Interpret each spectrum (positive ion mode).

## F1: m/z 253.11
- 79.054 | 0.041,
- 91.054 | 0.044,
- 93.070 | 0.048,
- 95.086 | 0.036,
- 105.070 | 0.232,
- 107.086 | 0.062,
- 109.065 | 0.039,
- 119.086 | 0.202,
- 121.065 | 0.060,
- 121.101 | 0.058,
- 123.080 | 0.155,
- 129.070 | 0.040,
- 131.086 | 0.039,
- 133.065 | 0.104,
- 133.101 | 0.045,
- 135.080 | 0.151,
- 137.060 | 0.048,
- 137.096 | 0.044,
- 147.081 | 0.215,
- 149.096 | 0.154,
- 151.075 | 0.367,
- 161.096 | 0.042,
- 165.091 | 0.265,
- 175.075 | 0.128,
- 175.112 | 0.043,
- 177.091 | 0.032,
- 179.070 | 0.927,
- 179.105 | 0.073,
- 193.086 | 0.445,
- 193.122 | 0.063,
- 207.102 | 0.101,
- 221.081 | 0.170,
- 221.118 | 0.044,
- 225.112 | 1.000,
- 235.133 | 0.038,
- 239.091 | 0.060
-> Low-mass fragments fit 149.096 C10H13O+, 121.101 C9H13+, 121.065 C8H9O+, 119.086 C9H11+, 107.086 C8H11+, 105.070 C8H9+. No formula scored well. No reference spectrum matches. Retention 8.1 min.

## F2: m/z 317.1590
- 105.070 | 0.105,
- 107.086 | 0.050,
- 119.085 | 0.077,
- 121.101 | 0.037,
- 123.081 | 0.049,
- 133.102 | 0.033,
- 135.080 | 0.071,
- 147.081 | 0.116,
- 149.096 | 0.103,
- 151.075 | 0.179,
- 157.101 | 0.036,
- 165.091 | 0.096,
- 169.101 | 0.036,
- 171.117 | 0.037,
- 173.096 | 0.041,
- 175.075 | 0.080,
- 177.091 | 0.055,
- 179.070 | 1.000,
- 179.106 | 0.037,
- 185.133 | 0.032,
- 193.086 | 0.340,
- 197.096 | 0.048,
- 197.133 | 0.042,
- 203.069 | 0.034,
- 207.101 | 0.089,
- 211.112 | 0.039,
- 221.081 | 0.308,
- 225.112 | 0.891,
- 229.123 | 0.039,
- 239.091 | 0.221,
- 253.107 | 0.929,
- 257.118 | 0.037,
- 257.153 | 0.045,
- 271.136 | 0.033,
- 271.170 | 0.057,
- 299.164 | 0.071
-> Low-mass fragments fit 119.085 C9H11+, 105.070 C8H9+. No formula scored well. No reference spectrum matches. Retention 7.2 min.

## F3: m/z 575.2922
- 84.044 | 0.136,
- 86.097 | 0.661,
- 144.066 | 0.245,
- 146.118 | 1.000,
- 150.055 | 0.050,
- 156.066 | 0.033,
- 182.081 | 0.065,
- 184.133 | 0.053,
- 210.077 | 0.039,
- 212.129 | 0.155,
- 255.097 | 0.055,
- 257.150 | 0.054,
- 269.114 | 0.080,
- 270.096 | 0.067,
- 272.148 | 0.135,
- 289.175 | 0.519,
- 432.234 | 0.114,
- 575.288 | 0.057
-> Low-mass fragments fit 146.118 C7H16NO2+, 144.066 C6H10NO3+, 86.097 C5H12N+, 84.044 C4H6NO+. Often a marker: 86.097 (leucine or isoleucine immonium); isomers are possible. No formula scored well. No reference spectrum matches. Retention 5.2 min.

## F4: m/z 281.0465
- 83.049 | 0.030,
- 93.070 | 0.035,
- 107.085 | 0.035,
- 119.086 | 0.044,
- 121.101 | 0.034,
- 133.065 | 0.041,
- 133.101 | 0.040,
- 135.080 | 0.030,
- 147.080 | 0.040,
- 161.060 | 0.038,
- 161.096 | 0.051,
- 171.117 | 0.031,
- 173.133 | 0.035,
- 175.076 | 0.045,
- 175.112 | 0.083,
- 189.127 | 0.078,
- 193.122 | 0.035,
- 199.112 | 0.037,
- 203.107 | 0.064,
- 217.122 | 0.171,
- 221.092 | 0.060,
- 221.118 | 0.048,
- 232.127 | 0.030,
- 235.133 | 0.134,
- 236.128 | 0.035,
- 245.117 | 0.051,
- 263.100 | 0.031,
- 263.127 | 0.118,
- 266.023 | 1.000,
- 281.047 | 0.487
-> No formula scored well. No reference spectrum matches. Retention 5.5 min.

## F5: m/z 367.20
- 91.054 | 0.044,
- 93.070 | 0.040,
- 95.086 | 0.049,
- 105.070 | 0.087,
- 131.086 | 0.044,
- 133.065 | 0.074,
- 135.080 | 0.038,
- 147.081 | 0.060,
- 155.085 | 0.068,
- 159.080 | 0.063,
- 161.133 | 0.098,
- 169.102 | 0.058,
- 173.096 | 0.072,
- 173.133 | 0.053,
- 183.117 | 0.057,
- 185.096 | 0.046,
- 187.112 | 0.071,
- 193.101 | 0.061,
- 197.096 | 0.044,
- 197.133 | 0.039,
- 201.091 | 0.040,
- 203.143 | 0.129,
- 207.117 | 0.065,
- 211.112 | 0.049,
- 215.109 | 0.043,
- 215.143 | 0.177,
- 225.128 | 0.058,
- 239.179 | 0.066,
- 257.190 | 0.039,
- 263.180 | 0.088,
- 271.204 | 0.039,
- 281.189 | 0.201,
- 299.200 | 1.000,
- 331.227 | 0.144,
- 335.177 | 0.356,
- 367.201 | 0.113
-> Low-mass fragments fit 173.133 C13H17+, 169.102 C13H13+, 161.133 C12H17+, 155.085 C12H11+, 105.070 C8H9+. No formula scored well. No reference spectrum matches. Retention 10.8 min.

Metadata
Source given for the study: environmental samples
Instrument: Q Exactive
Material: seawater dissolved organic matter
Latitude and longitude as deposited: 34.85 N, 121.58 W
Extract: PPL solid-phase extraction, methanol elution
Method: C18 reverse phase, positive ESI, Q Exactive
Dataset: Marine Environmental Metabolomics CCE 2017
